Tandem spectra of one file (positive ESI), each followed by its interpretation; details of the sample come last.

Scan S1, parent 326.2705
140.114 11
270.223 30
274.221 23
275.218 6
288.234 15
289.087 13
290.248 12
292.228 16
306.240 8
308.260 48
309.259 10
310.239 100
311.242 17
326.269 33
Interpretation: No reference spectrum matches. Candidate ion formulas, none certain: C19H36NO3+ (58% of fragment height). The first would be C19H35NO3 as [M+H]+. If C19H36NO3+: fragment formulas: 310.239 C18H32NO3+, 308.260 C19H34NO2+, 292.228 C18H30NO2+, 290.248 C19H32NO+. Precursor loses H2O to 308.260, 2 H2O to 290.248. It comes off at 2.2 min.

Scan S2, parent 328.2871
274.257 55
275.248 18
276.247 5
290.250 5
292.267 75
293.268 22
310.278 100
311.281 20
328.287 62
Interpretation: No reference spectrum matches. No formula scored well. Precursor loses H2O to 310.278, 2 H2O to 292.267, 3 H2O to 274.257. It comes off at 2.7 min.

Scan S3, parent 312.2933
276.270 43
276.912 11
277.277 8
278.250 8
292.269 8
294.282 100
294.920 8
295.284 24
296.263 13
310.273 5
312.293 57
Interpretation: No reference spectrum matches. No formula scored well. Precursor loses H2O to 294.282, 2 H2O to 276.270. It comes off at 2.8 min.

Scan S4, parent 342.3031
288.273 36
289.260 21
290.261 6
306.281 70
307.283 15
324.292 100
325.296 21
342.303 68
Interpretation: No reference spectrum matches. No formula scored well. Precursor loses H2O to 324.292, 2 H2O to 306.281, 3 H2O to 288.273. It comes off at 3.1 min.

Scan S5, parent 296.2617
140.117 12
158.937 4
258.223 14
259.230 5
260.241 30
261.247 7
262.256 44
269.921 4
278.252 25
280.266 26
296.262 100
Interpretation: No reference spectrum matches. No formula scored well. Precursor loses H2O to 278.252, 2 H2O to 260.241. It comes off at 3.4 min.

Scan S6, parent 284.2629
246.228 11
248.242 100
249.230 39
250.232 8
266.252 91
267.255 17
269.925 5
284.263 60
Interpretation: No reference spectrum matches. No formula scored well. Precursor loses H2O to 266.252, 2 H2O to 248.242. It comes off at 3.7 min.

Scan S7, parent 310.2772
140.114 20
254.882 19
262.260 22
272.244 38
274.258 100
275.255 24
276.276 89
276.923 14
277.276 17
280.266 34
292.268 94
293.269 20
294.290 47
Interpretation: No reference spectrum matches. No formula scored well. Precursor loses H2O to 292.268, CH2O to 280.266, 2 H2O to 274.258. It comes off at 3.7 min.

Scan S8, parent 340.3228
302.285 6
304.303 94 C21H38N+ (loss of 2 H2O)
305.290 43
306.294 8
322.313 100 C21H40NO+ (loss of H2O)
323.317 31
340.322 86 precursor
Interpretation: Ion formula probably C21H42NO2+. Confidence 0.74. It comes off at 5.0 min.

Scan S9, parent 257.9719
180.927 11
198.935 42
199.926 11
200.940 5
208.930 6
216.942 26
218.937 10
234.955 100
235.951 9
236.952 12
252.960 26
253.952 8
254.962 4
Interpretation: Likely inorganic or metal-containing ion. Confidence 0.80. It comes off at 11.6 min.

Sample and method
The study covers: Streptomyces cattleya RLe1, Streptomyces mobaraensis RLe3, Streptomyces albospinus RLe7, Streptomyces lividans RLe9
MS platform: micrOTOF-Q II
Study design: Endophytic Streptomyces, Kitasatospora and Coniochaeta strains from Lychnophora ericoides were grown alone and in pairwise co-cultures on solid medium. Extracts were analysed by LC-MS/MS and molecular networking to find metabolites induced by microbial interaction.
Time: 96 hours
Medium: solid medium
Project: Lychnophora ericoides Endophytes Coculture 02
